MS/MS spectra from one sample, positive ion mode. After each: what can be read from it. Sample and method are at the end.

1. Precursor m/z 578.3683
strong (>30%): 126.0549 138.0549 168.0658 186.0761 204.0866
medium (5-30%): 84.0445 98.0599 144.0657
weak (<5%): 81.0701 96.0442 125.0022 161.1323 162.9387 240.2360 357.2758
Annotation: Ion formula probably C32H52NO8+. tR 5.3 min.
Structure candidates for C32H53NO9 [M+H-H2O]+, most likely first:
- CC(=O)NC1C(OC2CC3C4CCC(C(C)CCC(=O)O)C4(C)CCC3C3(C)CCC(O)CC23)OC(CO)C(O)C1O (30%)
- CC(=O)NC1C(OC2CCC3(C)C(C2)CC(O)C2C3CCC3(C)C(C(C)CCC(=O)O)CCC23)OC(CO)C(O)C1O (4%)
- other (66%)
Fragment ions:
- 81.0701 C6H9+
- 84.0445 C4H6NO+
- 98.0599 C5H8NO+
- 126.0549 C6H8NO2+
- 138.0549 C7H8NO2+
- 144.0657 C6H10NO3+
- 161.1323 C12H17+
- 168.0658 C8H10NO3+
- 186.0761 C8H12NO4+
- 204.0866 C8H14NO5+

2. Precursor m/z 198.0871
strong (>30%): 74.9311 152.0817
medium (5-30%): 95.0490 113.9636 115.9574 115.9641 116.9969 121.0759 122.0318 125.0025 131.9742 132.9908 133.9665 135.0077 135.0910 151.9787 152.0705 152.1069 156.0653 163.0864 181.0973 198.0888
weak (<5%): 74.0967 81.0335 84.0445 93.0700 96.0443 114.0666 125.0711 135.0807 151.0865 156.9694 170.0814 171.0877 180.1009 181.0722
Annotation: C8H12N3O3+; most likely C8H11N3O3 as [M+H]+. No structure assigned. Much of the strong signal is not assigned to this ion. tR 5.4 min.

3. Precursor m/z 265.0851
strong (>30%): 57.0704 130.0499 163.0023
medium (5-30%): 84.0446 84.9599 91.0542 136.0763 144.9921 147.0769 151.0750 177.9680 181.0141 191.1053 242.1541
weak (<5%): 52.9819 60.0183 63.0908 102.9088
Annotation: Small ions: 136.0763 C8H10NO+, 130.0499 C5H8NO3+, 91.0542 C7H7+, 84.0446 C4H6NO+, 57.0704 C4H9+. No formula scored well. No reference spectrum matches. tR 5.5 min.

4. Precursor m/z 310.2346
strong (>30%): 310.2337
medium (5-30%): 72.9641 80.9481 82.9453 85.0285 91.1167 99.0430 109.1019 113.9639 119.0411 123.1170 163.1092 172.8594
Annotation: Composition C16H33NNaO3+; not identified further. Another ion of the same compound would help confirm this. tR 5.5 min.

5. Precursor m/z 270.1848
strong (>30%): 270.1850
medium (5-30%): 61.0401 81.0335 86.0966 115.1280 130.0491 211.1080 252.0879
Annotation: Ion formula probably C18H24NO+. tR 5.8 min.

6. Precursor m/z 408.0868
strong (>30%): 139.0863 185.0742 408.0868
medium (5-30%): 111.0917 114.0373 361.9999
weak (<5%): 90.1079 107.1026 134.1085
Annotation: Ion formula probably C18H22N3O2S3+. tR 6.0 min.
Structure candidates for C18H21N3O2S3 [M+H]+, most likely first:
- CN1C2SCC1(C)C(=O)N1C2CSC1C1CSC(c2ccccc2O)=N1 (in silico) (17%)
- other (83%)
Fragment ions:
- 111.0917 C6H11N2+
- 114.0373 C5H8NS+
- 139.0863 C7H11N2O+
- 185.0742 C8H13N2OS+
- 408.0868 C18H22N3O2S3+ precursor

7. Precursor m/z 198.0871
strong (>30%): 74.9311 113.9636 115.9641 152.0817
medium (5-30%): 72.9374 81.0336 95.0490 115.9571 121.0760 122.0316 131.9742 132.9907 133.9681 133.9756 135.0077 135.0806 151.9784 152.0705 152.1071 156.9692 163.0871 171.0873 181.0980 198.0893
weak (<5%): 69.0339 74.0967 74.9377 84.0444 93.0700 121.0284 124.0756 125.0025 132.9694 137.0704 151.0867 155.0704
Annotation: Ion formula probably C8H12N3O3+. Much of the strong signal is not assigned to this ion. tR 6.2 min.

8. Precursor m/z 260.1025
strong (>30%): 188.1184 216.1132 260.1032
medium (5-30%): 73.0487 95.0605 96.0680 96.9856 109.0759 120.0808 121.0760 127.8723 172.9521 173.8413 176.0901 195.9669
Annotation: Ion formula probably C13H14N3O3+. tR 6.5 min.
Fragment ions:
- 95.0605 C5H7N2+
- 109.0759 C6H9N2+
- 120.0808 C8H10N+
- 121.0760 C7H9N2+
- 188.1184 C11H14N3+
- 216.1132 C12H14N3O+
- 260.1032 C13H14N3O3+ precursor

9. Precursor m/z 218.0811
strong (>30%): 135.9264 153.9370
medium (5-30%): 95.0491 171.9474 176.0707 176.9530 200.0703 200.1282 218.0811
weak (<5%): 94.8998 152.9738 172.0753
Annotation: Ion formula probably C12H12NO3+. This spectrum alone may not be enough to confirm it. Much of the strong signal is not assigned to this ion. tR 7.7 min.

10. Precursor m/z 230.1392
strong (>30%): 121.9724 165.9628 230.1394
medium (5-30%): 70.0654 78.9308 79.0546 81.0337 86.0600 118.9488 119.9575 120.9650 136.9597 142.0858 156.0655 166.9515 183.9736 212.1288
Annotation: Losses from the precursor: H2O to 212.1288. Small ions: 156.0655 C7H10NO3+, 86.0600 C4H8NO+, 81.0337 C5H5O+, 79.0546 C6H7+, 70.0654 C4H8N+. No formula scored well. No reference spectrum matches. tR 8.1 min.

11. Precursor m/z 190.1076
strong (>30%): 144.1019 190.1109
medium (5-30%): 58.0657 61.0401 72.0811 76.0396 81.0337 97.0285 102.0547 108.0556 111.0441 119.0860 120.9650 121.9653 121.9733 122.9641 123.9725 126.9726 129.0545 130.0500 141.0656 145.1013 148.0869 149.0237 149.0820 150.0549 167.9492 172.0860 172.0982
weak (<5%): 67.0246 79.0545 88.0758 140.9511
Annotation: Losses from the precursor: H2O to 172.0982, CH2O2 to 144.1019, C5H8O4 to 58.0657. Small ions: 149.0820 C7H9N4+, 148.0869 C8H10N3+, 144.1019 C7H14NO2+, 130.0500 C5H8NO3+, 129.0545 C6H9O3+, 108.0556 C5H6N3+, 102.0547 C4H8NO2+, 88.0758 C4H10NO+, 76.0396 C2H6NO2+, 72.0811 C4H10N+, 58.0657 C3H8N+. No formula scored well. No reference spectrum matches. tR 8.2 min.

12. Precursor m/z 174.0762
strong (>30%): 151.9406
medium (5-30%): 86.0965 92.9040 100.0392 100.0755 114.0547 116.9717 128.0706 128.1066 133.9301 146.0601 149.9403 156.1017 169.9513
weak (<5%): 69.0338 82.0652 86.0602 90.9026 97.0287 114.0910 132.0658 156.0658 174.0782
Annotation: Ion formula probably C7H12NO4+. This spectrum alone may not be enough to confirm it. Much of the strong signal is not assigned to this ion. tR 8.5 min.

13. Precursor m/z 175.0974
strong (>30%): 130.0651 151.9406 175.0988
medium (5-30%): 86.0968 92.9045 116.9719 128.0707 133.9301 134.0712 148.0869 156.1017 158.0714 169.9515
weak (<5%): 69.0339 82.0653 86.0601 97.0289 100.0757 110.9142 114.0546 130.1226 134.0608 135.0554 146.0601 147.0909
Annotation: Ion formula probably C9H11N4+. This spectrum alone may not be enough to confirm it. Much of the strong signal is not assigned to this ion. tR 8.9 min.

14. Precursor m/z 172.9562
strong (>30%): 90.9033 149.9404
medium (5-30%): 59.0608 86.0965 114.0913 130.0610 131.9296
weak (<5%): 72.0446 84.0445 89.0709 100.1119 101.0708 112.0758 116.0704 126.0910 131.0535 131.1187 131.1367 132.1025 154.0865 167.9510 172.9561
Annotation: Reads as inorganic or metal-containing ion. tR 9.1 min.

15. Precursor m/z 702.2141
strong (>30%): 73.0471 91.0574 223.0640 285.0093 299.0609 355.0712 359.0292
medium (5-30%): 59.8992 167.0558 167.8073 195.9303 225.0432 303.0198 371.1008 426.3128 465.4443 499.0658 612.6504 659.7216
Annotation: Reads as siloxane background ion. tR 9.1 min.

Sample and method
Source: Homo sapiens
MS platform: Q Exactive
Clinical group: type 1 diabetes, overweight
Method: C18 RP-UHPLC, positive mode, Q Exactive
Material: urine
Dataset: IIN - Seed Urine Data
Tags: Urine, Diabetes, Human
